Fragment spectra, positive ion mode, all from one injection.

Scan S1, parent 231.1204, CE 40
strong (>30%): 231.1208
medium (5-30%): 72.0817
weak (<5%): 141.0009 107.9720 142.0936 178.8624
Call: Not annotated. Eluted at 0.4 min.

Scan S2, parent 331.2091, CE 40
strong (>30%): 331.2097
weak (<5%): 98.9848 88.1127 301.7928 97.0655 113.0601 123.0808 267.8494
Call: Tentatively PPG (5), CC(O)COC(C)COC(C)COC(C)COC(C)CO (C15H32O6, [M+Na]+). Class: Organooxygen compounds. Another ion of the same compound would help confirm this. Eluted at 0.5 min.
Peaks:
- 331.2097 precursor
- 123.0808 C8H11O+
- 113.0601 C6H9O2+
- 97.0655 C6H9O+

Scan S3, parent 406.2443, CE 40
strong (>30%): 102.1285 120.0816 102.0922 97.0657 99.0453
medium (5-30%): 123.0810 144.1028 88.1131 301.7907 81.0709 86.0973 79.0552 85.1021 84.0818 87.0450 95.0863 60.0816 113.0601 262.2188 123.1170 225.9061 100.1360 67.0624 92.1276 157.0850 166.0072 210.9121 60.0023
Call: Ion formula probably C19H36NO8+. This scan alone may not settle the call. Eluted at 0.5 min.
Peaks:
- 262.2188 C17H28NO+ loss of C2H8O7
- 123.1170 C9H15+
- 123.0810 C8H11O+
- 113.0601 C6H9O2+
- 99.0453 C5H7O2+
- 97.0657 C6H9O+
- 95.0863 C7H11+
- 87.0450 C4H7O2+
- 85.1021 C6H13+
- 81.0709 C6H9+
- 79.0552 C6H7+

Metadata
Organism: Homo sapiens
MS platform: Thermo Q Exactive HF hybrid Orbitrap
Time: 4 days
Material: A549 cells
Strain: A549
Treatment: mock infection (DMEM only)
Data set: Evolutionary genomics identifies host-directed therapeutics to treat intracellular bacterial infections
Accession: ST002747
